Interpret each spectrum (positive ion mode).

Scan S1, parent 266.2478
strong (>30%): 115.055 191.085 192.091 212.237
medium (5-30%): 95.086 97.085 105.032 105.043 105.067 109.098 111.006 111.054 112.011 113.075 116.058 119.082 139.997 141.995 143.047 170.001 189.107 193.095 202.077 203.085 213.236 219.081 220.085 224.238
Mass differences fit C2H2O to 224.238. Ion formula probably C17H32NO+. This ion alone may not settle the call. Much of the strong signal is not assigned to this ion. Eluted at 10.4 min.

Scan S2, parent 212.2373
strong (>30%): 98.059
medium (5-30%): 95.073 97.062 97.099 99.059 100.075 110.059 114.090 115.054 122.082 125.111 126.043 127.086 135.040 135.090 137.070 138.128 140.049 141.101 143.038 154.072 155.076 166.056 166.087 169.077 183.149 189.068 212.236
Ion formula probably C14H30N+. May be an in-source fragment. Much of the strong signal is not assigned to this ion. Eluted at 10.4 min.

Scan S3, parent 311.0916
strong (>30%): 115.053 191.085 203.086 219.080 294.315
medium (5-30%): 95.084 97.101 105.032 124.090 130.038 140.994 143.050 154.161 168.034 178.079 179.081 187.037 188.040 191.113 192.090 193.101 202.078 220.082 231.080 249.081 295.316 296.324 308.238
Ion formula probably C18H15O5+. Eluted at 10.5 min.

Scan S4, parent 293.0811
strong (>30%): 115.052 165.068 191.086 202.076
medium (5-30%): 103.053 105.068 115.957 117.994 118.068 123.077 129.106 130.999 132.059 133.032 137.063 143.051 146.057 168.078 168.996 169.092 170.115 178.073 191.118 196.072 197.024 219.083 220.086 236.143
Mass differences fit C2H2O3 to 219.083. Ion formula probably C18H13O4+. A better scan would help confirm this. Much of the strong signal is not assigned to this ion. Eluted at 10.5 min.

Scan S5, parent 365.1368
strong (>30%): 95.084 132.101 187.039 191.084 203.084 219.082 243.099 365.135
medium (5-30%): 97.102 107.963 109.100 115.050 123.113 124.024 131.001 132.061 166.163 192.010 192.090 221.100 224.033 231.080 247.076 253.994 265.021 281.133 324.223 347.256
Mass differences fit C6H10O4 to 219.082, C6H10O5 to 203.084. Ion formula probably C22H21O5+. Eluted at 10.6 min.

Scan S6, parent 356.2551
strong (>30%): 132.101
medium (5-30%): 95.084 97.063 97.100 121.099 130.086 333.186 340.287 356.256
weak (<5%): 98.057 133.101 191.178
C21H35NNaO2+; most likely C21H35NO2 as [M+Na]+. No structure assigned. This ion alone may not settle the call. Eluted at 10.9 min.

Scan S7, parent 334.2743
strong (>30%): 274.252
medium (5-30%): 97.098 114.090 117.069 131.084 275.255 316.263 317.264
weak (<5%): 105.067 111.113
Mass differences fit H2O to 316.263, C2H4O2 to 274.252. Ion formula probably C21H36NO2+. A better scan would help confirm this. Eluted at 10.9 min.

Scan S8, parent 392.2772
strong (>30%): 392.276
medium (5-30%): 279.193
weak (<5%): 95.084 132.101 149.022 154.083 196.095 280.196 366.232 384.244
Ion formula probably C21H39NNaO4+. This ion alone may not settle the call. Eluted at 11.0 min.

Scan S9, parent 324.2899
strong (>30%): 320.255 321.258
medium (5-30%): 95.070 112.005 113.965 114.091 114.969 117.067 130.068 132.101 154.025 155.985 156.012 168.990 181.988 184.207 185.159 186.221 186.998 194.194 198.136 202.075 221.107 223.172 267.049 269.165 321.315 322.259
Ion formula probably C20H38NO2+. A better scan would help confirm this. Much of the strong signal is not assigned to this ion. Eluted at 11.1 min.

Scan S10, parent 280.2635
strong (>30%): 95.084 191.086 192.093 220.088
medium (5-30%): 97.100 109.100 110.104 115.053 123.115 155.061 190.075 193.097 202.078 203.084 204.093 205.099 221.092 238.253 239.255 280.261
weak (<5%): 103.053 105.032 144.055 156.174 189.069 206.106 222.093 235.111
Mass differences fit C2H2O to 238.253. Ion formula probably C18H34NO+. This ion alone may not settle the call. Much of the strong signal is not assigned to this ion. Eluted at 11.1 min.

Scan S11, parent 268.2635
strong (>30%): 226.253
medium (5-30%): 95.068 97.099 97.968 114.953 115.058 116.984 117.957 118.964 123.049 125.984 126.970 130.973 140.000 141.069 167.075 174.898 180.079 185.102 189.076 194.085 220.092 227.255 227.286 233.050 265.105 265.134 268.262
Mass differences fit C2H2O to 226.253. Ion formula C17H34NO+; adduct and structure open. A better scan would help confirm this. Eluted at 11.2 min.
Structure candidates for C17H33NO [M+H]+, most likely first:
- CCCCC=CCCCCCCCCCNC(C)=O (in silico) (0.13)
- none of these (0.87)

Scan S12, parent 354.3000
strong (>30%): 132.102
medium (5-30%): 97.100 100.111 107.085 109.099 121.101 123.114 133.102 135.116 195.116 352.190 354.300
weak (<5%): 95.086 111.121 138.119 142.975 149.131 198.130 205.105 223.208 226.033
C21H40NO3+; most likely C21H39NO3 as [M+H]+. No structure assigned. Class: Carboxylic acids and derivatives. Eluted at 11.4 min.

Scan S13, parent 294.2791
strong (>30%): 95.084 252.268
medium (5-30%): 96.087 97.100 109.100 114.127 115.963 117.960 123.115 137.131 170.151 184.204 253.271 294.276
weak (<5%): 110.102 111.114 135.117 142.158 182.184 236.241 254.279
Mass differences fit C2H2O to 252.268. Ion formula probably C19H36NO+. This ion alone may not settle the call. Eluted at 11.5 min.

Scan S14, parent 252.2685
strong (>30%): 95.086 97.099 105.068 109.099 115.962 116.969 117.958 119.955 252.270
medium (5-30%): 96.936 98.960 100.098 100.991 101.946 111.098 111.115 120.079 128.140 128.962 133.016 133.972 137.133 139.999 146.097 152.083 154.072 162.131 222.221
Ion formula probably C17H34N+. May be an in-source fragment. Much of the strong signal is not assigned to this ion. Eluted at 11.5 min.

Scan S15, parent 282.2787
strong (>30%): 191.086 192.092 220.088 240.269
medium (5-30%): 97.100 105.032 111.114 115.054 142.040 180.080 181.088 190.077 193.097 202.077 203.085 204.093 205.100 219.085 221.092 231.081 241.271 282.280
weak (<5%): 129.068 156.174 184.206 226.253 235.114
Mass differences fit C2H2O to 240.269. Ion formula probably C18H36NO+. A better scan would help confirm this. Much of the strong signal is not assigned to this ion. Eluted at 11.7 min.

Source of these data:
Species: Photorhabdus or Xenorhabdus
MS platform: impact
Study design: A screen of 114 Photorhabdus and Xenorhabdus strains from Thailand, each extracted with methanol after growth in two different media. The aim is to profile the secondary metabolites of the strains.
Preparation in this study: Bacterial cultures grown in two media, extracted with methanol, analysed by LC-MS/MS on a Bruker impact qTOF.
Material: bacterial culture extract
Extract: methanol
Method: Bruker impact qTOF LC-MS/MS
Study: PhotoXeno Thai screen
